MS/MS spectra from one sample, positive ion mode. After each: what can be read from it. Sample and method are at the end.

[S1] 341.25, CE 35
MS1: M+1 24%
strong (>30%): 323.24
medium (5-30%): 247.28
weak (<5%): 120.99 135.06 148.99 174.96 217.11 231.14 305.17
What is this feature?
Ion formula probably C23H33O2+. The call may need more than this one scan. RT 4714 s.

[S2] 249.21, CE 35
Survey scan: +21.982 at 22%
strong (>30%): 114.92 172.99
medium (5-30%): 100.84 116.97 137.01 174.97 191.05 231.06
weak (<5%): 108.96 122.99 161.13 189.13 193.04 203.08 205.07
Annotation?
Ion formula probably C13H29O4+. The call may need more than this one scan. RT 4714 s.

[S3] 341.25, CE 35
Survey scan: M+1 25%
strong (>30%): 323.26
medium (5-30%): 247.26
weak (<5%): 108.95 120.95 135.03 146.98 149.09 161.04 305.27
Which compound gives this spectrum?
Ion formula probably C23H33O2+. The call may need more than this one scan. RT 4722 s.

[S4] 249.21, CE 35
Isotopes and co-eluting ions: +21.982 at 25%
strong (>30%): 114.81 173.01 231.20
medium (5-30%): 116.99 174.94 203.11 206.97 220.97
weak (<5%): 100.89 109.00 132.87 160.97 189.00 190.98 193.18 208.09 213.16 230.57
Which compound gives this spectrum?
Ion formula probably C13H29O4+. The call may need more than this one scan. RT 4725 s.

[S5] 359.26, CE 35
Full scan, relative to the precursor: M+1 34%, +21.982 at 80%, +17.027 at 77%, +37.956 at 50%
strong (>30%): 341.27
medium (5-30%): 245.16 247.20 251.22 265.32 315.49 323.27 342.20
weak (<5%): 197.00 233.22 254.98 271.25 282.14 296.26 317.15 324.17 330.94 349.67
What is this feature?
Ion formula probably C23H35O3+. The call may need more than this one scan. RT 4726 s.

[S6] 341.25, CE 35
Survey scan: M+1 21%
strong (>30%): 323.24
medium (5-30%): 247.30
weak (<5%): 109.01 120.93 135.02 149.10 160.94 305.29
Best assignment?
Ion formula probably C23H33O2+. The call may need more than this one scan. RT 4749 s.

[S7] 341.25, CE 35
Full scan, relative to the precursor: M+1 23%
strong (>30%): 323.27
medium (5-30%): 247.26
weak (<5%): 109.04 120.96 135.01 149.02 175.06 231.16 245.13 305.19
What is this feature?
Ion formula probably C23H33O2+. The call may need more than this one scan. RT 4753 s.

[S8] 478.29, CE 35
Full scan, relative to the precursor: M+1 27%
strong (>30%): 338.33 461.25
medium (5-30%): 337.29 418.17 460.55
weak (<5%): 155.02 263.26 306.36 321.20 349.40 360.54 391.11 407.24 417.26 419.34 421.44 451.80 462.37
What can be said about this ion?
Ion formula probably C23H45NO7P+. The call may need more than this one scan. RT 4754 s.

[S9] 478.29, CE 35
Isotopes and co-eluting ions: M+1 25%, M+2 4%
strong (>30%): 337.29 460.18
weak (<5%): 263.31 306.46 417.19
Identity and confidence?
Ion formula probably C23H45NO7P+. The call may need more than this one scan. RT 4757 s.

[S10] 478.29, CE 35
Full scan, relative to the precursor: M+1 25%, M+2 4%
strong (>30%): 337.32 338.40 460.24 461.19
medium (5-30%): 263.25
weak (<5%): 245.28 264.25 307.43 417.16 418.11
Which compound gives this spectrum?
Ion formula probably C23H45NO7P+. The call may need more than this one scan. RT 4758 s.

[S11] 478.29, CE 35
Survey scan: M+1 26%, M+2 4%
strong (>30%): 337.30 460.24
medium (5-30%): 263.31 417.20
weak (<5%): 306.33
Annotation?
Ion formula probably C23H45NO7P+. The call may need more than this one scan. RT 4762 s.

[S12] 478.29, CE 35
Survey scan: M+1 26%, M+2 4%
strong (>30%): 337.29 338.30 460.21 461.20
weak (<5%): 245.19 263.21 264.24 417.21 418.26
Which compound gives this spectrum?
Ion formula probably C23H45NO7P+. The call may need more than this one scan. RT 4762 s.

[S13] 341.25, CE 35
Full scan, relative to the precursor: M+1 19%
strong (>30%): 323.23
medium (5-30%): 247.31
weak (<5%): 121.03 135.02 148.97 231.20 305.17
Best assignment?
Ion formula probably C23H33O2+. The call may need more than this one scan. RT 4776 s.

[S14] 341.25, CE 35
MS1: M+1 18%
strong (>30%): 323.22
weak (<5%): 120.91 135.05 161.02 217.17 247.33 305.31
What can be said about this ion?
Ion formula probably C23H33O2+. The call may need more than this one scan. RT 4779 s.

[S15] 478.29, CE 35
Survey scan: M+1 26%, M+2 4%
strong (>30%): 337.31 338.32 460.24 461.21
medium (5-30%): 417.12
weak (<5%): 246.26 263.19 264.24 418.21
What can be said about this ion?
Ion formula probably C23H45NO7P+. The call may need more than this one scan. RT 4783 s.

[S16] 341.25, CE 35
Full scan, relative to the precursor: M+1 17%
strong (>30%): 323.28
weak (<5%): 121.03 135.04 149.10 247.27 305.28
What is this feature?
Ion formula probably C23H33O2+. The call may need more than this one scan. RT 4784 s.

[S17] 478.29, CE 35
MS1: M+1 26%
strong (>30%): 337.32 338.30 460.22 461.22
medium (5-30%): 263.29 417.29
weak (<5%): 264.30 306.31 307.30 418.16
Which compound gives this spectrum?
Ion formula probably C23H45NO7P+. The call may need more than this one scan. RT 4788 s.

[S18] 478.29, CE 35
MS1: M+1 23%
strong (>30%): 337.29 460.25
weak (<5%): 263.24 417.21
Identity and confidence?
Ion formula probably C23H45NO7P+. The call may need more than this one scan. RT 4793 s.

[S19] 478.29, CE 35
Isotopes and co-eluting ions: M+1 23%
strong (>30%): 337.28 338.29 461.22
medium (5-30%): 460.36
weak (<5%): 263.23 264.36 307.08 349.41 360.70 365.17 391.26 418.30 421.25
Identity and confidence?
Ion formula probably C23H45NO7P+. The call may need more than this one scan. RT 4794 s.

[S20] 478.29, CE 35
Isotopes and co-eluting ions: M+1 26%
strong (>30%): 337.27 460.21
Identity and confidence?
Ion formula probably C23H45NO7P+. The call may need more than this one scan. RT 4798 s.

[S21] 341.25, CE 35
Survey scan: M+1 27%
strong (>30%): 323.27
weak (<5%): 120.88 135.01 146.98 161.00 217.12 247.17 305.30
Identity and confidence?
Ion formula probably C23H33O2+. The call may need more than this one scan. RT 4807 s.

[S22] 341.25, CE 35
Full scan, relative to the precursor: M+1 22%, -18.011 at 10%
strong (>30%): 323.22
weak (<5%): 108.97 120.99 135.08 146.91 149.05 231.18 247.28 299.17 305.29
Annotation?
Ion formula probably C23H33O2+. The call may need more than this one scan. RT 4811 s.

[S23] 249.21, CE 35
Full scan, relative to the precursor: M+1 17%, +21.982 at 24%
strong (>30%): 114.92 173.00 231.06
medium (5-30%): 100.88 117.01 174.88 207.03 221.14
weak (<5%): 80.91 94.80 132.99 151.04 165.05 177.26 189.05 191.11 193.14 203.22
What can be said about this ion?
Ion formula probably C13H29O4+. The call may need more than this one scan. RT 4815 s.

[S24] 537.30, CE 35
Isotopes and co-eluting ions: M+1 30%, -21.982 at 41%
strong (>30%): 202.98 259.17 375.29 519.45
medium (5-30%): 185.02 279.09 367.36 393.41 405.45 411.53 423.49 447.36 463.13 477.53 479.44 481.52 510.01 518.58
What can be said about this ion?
Ion formula probably C27H46NaO9+. The call may need more than this one scan. RT 4828 s.

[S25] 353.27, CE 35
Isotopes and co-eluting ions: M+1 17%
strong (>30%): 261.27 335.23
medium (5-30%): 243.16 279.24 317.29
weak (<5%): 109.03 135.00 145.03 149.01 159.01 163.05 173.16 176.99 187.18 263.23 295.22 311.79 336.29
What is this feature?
Ion formula probably C21H37O4+. The call may need more than this one scan. RT 4830 s.

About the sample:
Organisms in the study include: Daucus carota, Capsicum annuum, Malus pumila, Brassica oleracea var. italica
MS platform: LTQ-FT (Thermo Fisher Scientific)
This injection: isolate: KDRI2022_SE62_KP010; tissue: peeled fruit; organism: Citrus unshiu
Data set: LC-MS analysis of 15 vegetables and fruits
